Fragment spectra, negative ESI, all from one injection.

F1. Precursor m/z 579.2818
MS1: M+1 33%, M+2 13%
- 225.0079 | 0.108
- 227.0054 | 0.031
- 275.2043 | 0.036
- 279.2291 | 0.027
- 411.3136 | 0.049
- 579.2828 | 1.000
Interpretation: A weak lead: SQMG 18:2, C27H48O11S, [M-H]-. This scan alone may not settle the call. RT = 7.1 min CE 30.
Peak assignments: 579.2828 precursor; 411.3136 C24H43O5- (loss of C3H4O6S); 275.2043 C15H31O2S-; 227.0054 C5H7O10-; 225.0079 C6H9O7S-

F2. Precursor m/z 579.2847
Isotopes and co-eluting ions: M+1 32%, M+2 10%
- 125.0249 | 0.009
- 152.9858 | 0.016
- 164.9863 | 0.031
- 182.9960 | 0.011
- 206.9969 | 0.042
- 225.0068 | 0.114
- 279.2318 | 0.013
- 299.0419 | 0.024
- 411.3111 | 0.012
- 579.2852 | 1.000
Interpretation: Probably SQMG 18:2, C27H48O11S, as [M-H]-. RT = 7.1 min CE 30.
Peak assignments: 579.2852 precursor; 411.3111 C24H43O5- (loss of C3H4O6S); 279.2318 C18H31O2-; 225.0068 C6H9O7S-; 206.9969 C6H7O6S-; 182.9960 C4H7O6S-; 164.9863 C4H5O5S-; 152.9858 C3H5O5S-; 125.0249 C6H5O3-

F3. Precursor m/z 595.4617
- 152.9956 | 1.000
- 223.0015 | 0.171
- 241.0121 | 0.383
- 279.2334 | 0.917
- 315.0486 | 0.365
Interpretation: Likely multiply charged ion. Another ion of the same compound would help confirm this. The spectrum may be mixed. RT = 7.2 min CE 30.

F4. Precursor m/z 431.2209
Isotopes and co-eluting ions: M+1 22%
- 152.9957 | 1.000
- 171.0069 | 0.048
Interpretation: Likely formula C21H37O7P ([M-H]-, ion C21H36O7P-). RT = 7.2 min CE 30.
Peak assignments: 171.0069 C3H8O6P-; 152.9957 C3H6O5P-

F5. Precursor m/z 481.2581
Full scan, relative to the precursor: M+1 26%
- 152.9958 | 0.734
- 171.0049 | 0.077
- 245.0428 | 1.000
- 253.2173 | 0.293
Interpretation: A weak lead: LPG 16:1, C22H43O9P, [M-H]-. RT = 7.3 min CE 30.
Peak assignments: 253.2173 C16H29O2-; 245.0428 C6H14O8P-; 152.9958 C3H6O5P-

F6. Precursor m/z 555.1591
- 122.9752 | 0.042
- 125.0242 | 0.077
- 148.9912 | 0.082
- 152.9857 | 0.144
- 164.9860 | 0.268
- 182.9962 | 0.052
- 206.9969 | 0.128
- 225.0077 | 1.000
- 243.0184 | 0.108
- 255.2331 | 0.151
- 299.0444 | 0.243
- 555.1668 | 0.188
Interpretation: Formula candidates: C22H35O12S2-, score 0.58. If C22H35O12S2-: main product ions: 299.0444 C9H15O9S-, 255.2331 C16H31O2-, 243.0184 C6H11O8S-, 225.0077 C6H9O7S-, 206.9969 C6H7O6S-, 182.9962 C4H7O6S-, 164.9860 C4H5O5S-, 152.9857 C3H5O5S-, 148.9912 C4H5O4S-, 125.0242 C6H5O3-, 122.9752 C2H3O4S-. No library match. The spectrum may be mixed. RT = 7.4 min CE 30.

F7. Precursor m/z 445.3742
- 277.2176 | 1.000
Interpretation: Likely multiply charged ion. Another ion of the same compound would help confirm this. The spectrum may be mixed. RT = 7.4 min CE 30.

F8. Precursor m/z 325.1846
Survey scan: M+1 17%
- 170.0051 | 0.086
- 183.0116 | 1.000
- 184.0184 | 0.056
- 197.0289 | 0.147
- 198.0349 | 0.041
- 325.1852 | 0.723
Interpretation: [M-H]- of C18H30O3S; a weak lead is 4-dodecan-6-ylbenzenesulfonic acid, CCCCCCC(CCCCC)c1ccc(S(=O)(=O)O)cc1 or something close to it. RT = 7.4 min CE 30.
Peak assignments: 325.1852 precursor; 183.0116 C8H7O3S- (loss of C10H22)
Candidates for C18H30O3S [M-H]-, with the chance of each: 4-dodecan-3-ylbenzenesulfonic acid, CCCCCCCCCC(CC)c1ccc(S(=O)(=O)O)cc1 0.30; 4-dodecan-2-ylbenzenesulfonic acid, CCCCCCCCCCC(C)c1ccc(S(=O)(=O)O)cc1 0.09; 4-dodecan-6-ylbenzenesulfonic acid, CCCCCCC(CCCCC)c1ccc(S(=O)(=O)O)cc1 0.03; 4-(4,6,8-trimethylnonan-3-yl)benzenesulfonic acid, CCC(c1ccc(S(=O)(=O)O)cc1)C(C)CC(C)CC(C)C 0.03; not listed 0.55

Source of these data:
Organism or sample type: Ipomoea batatas
Acquired on: Shimadzu LCMS-9030
Study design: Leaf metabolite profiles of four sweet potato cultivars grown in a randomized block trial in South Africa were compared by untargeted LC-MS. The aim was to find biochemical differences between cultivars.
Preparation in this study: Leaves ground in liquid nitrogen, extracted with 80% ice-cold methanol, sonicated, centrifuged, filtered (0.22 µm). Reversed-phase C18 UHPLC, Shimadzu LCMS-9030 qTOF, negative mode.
Material: leaves
Method: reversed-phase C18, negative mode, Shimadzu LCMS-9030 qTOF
Strain: Jane
Extract: 80% methanol
Project: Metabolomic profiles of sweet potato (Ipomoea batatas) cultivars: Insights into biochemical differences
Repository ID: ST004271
